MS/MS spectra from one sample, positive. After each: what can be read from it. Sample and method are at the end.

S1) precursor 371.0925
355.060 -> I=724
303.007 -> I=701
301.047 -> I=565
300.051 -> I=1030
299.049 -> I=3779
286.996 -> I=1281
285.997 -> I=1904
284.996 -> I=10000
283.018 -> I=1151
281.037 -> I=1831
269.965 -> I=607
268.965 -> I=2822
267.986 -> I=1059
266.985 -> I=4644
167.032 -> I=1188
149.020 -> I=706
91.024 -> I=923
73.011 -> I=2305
Likely iron adduct ion: FeC14H23N2O6+. This scan alone may not settle the call. RT 435 s.

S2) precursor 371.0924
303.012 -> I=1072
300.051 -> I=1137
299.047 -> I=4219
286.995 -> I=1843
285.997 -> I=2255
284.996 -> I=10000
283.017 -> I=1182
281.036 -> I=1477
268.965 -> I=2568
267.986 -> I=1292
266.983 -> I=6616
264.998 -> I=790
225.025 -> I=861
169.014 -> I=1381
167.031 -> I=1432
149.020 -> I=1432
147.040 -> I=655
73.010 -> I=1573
Likely iron adduct ion: FeC14H23N2O6+. This scan alone may not settle the call. RT 442 s.

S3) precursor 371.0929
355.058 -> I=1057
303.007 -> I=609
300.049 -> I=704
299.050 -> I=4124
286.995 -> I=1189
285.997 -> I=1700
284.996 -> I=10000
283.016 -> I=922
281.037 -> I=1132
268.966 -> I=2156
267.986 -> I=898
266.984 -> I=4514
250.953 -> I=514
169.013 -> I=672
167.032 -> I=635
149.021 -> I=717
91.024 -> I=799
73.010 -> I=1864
Likely iron adduct ion: FeC14H23N2O6+. This scan alone may not settle the call. RT 466 s.

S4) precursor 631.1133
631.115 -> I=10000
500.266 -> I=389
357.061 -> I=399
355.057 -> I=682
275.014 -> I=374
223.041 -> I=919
Likely inorganic or metal-containing ion. This scan alone may not settle the call. RT 596 s.

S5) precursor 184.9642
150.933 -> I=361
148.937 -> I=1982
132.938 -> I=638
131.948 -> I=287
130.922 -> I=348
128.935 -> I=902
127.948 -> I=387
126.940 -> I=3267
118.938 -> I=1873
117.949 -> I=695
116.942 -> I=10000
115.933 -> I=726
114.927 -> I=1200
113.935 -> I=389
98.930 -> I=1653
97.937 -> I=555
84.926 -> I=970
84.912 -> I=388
Likely inorganic or metal-containing ion. RT 739 s.

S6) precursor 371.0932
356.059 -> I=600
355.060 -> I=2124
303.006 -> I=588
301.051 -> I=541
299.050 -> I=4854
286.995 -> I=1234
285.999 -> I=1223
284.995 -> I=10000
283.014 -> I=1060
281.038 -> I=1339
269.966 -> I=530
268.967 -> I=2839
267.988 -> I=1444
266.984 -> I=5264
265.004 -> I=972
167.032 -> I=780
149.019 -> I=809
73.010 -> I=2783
Formula candidates: C15H19N2O7S+ (73% of fragment height). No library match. RT 575 s.

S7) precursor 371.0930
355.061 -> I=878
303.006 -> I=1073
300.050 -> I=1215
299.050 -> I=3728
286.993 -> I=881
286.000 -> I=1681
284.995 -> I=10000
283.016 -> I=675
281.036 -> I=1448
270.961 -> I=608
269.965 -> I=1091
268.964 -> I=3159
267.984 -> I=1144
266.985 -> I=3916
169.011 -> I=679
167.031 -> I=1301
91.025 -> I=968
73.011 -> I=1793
Likely iron adduct ion: FeC14H23N2O6+. This scan alone may not settle the call. RT 439 s.

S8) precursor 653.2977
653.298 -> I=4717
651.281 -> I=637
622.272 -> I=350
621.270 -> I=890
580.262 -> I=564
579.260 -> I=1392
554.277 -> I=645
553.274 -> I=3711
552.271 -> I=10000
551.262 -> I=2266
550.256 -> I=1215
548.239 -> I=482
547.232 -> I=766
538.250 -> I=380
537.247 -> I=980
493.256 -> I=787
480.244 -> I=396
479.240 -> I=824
Likely formula C37H40N4O7 ([M+H]+, ion C37H41N4O7+). RT 435 s.

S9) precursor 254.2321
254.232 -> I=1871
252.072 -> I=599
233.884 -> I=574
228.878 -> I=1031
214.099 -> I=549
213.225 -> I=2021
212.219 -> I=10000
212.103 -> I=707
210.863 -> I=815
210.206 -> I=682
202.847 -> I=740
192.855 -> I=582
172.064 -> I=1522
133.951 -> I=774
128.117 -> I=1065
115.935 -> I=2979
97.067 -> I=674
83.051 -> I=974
Mass differences fit C2H2O to 212.219. Fragments with one fitting formula: 128.117 C6H14N3+. No confident formula. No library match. RT 736 s.

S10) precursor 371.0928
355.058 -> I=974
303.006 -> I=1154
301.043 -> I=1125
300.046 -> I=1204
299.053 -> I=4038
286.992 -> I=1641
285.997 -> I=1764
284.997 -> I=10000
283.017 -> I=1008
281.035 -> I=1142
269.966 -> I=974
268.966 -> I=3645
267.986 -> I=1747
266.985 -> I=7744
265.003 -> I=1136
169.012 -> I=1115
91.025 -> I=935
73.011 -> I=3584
Likely iron adduct ion: FeC14H23N2O6+. This scan alone may not settle the call. RT 440 s.

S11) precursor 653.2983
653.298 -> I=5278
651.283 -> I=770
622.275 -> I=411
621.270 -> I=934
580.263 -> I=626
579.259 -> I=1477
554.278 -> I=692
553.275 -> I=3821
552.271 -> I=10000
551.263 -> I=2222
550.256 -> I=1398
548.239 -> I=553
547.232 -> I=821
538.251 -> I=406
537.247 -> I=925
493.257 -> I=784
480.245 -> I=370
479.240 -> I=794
Likely formula C37H40N4O7 ([M+H]+, ion C37H41N4O7+). RT 433 s.

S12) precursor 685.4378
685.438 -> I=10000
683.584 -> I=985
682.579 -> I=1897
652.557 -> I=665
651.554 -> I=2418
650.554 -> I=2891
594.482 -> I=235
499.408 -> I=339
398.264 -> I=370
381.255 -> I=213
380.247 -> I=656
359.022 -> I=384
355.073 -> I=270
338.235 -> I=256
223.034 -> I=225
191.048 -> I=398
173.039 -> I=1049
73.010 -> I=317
Tentative composition C42H63NaO4P+. Another ion of the same compound would help confirm this. RT 612 s.

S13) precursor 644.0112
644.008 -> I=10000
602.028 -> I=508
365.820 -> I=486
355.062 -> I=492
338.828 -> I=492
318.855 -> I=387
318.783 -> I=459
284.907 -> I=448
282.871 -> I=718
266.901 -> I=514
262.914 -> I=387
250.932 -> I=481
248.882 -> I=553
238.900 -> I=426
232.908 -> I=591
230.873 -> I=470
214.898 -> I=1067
Likely inorganic or metal-containing ion. This scan alone may not settle the call. RT 746 s.

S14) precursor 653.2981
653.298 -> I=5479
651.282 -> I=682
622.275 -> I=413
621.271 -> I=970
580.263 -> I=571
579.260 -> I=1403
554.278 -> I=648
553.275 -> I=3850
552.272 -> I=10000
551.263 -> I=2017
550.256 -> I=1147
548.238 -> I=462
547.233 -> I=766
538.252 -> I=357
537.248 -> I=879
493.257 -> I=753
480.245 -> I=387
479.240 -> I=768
Likely formula C37H40N4O7 ([M+H]+, ion C37H41N4O7+). RT 429 s.

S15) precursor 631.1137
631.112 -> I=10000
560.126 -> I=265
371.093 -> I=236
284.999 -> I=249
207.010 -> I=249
Likely inorganic or metal-containing ion. This scan alone may not settle the call. RT 597 s.

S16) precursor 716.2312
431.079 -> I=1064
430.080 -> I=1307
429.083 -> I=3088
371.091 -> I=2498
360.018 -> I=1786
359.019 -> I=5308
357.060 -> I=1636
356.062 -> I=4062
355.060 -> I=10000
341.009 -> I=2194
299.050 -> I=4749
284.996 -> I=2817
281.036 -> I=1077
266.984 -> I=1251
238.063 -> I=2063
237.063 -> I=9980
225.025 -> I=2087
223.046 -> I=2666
Formula candidates: C27H42NO21+ (100% of fragment height). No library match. RT 555 s.

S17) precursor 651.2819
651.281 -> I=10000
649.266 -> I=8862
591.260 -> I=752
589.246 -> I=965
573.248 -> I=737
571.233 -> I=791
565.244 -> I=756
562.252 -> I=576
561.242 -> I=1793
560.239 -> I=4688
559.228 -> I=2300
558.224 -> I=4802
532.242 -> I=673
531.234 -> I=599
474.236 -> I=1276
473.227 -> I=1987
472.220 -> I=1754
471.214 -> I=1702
Mass differences fit C6H12O6 to 471.214. Formula candidates: C34H44NaO11+ (100% of fragment height); C29H48O14P+ (100% of fragment height). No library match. RT 451 s.

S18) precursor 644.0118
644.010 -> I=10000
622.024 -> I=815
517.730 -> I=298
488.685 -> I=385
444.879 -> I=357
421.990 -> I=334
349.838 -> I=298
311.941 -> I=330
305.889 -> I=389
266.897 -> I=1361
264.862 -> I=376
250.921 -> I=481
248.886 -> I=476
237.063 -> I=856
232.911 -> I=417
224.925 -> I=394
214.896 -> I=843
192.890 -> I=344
Likely inorganic or metal-containing ion. This scan alone may not settle the call. RT 747 s.

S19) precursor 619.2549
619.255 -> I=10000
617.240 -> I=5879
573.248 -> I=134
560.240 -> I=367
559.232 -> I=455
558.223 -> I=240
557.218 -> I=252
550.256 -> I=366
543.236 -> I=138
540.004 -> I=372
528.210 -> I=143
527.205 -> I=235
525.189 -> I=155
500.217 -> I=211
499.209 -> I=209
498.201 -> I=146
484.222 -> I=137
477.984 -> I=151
Formula candidates: C35H39O10+ (91% of fragment height). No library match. RT 444 s.

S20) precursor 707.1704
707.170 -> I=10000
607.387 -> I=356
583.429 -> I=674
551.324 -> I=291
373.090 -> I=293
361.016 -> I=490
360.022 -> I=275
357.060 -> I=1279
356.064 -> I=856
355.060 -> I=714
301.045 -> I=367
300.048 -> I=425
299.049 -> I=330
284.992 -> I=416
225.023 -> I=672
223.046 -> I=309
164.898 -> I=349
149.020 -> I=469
No confident formula. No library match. RT 544 s.

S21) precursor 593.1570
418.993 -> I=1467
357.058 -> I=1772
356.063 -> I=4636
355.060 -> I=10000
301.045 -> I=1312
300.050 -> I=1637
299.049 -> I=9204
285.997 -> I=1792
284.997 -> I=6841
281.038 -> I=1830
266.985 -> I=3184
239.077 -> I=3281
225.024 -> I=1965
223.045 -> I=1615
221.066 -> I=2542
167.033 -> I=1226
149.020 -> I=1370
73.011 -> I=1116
Formula candidates: C31H26N2NaO9+ (93% of fragment height). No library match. RT 522 s.

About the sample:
Organism: Rivulariaceae (cyanobacteria)
MS platform: maXis
Method: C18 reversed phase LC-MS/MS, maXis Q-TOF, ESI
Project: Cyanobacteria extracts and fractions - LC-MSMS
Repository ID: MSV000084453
